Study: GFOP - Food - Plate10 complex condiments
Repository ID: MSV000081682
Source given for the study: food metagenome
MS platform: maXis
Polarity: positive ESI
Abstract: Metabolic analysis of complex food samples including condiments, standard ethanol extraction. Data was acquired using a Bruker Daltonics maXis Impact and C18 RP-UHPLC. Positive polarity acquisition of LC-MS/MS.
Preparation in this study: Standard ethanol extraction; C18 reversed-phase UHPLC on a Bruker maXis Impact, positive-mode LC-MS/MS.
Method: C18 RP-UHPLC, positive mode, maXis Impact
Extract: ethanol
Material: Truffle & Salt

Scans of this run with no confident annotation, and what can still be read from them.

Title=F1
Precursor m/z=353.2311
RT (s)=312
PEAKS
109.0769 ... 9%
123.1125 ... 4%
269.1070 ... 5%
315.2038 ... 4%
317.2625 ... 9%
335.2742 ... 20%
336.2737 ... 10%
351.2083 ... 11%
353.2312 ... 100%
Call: Tentative composition C18H34NaO5+. A better scan would help confirm this.

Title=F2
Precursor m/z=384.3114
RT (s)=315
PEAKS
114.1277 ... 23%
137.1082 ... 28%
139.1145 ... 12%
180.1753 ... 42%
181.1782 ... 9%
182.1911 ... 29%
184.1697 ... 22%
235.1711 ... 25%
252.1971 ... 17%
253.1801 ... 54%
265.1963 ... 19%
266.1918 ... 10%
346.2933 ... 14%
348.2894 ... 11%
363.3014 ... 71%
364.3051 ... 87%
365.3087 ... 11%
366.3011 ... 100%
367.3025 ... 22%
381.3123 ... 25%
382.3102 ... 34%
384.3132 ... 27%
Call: Tentative composition C22H42NO4+.

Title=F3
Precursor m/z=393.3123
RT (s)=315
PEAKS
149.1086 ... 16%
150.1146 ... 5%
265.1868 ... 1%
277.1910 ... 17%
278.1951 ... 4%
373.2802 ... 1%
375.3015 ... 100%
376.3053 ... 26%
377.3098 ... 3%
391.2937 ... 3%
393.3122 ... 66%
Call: Neutral losses: H2O to 375.3015. Tentative formulas, best first: C23H41N2O3+, score 0.94. The first would be C23H40N2O3 as [M+H]+. Assuming C23H41N2O3+: fragments: 375.3015 C23H39N2O2+, 149.1086 C9H13N2+. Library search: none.

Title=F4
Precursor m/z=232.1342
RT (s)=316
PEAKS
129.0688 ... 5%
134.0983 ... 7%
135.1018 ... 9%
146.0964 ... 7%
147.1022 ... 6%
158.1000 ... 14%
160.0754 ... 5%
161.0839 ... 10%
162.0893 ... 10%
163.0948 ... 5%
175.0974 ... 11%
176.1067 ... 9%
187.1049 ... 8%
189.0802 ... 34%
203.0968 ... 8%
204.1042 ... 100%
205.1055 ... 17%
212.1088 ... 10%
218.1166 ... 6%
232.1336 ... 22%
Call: Tentative composition C14H18NO2+. Another ion of the same compound would help confirm this. (p = 0.71).
Peak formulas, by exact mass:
232.1336 C14H18NO2+ precursor
204.1042 C12H14NO2+ loss of C2H4
189.0802 C11H11NO2+•
146.0964 C10H12N+ loss of C4H6O2
134.0983 C9H12N+ loss of C5H6O2

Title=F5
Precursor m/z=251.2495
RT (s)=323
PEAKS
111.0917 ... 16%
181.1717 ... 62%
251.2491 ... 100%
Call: Ion C16H31N2+, likely [M+H]+ of C16H30N2; structure open. (p = 0.73).
Peak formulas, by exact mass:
251.2491 C16H31N2+ precursor
181.1717 C11H21N2+ loss of C5H10
111.0917 C6H11N2+

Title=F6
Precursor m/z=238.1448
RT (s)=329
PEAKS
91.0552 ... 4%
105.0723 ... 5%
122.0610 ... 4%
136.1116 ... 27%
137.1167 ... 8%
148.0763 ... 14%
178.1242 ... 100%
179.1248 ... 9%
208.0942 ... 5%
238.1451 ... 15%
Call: Ion C13H20NO3+, likely [M+H]+ of C13H19NO3; structure open. (p = 0.83).
Peak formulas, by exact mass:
238.1451 C13H20NO3+ precursor
178.1242 C11H16NO+ loss of C2H4O2
148.0763 C9H10NO+ loss of C4H10O2
122.0610 C7H8NO+
91.0552 C7H7+

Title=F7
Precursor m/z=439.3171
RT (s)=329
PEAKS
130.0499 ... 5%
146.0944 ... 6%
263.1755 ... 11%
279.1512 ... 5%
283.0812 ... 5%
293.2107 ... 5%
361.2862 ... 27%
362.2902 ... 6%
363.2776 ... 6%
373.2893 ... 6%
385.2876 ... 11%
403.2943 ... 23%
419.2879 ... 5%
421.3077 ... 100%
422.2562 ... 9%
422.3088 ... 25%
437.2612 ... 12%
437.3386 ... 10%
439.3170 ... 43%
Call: Tentative composition C24H43N2O5+. (p = 0.84).
Peak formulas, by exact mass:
439.3170 C24H43N2O5+ precursor
421.3077 C24H41N2O4+ loss of H2O
385.2876 C24H37N2O2+ loss of 3 H2O
373.2893 C23H37N2O2+ loss of CH6O3
361.2862 C22H37N2O2+ loss of C2H6O3
293.2107 C13H29N2O5+
263.1755 C15H23N2O2+
130.0499 C5H8NO3+

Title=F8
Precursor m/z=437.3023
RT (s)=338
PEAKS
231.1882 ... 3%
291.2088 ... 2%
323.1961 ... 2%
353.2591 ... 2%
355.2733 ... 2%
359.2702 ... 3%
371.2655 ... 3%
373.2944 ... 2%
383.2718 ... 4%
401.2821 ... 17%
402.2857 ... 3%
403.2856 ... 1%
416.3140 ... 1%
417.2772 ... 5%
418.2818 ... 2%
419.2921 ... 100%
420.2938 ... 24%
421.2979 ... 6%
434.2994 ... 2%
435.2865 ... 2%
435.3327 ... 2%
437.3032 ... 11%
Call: Neutral losses: H2O to 419.2921, 2 H2O to 401.2821. Tentative formulas, best first: C24H41N2O5+, score 0.94. The first would be C24H40N2O5 as [M+H]+. Assuming C24H41N2O5+: main product ions: 419.2921 C24H39N2O4+, 401.2821 C24H37N2O3+. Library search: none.
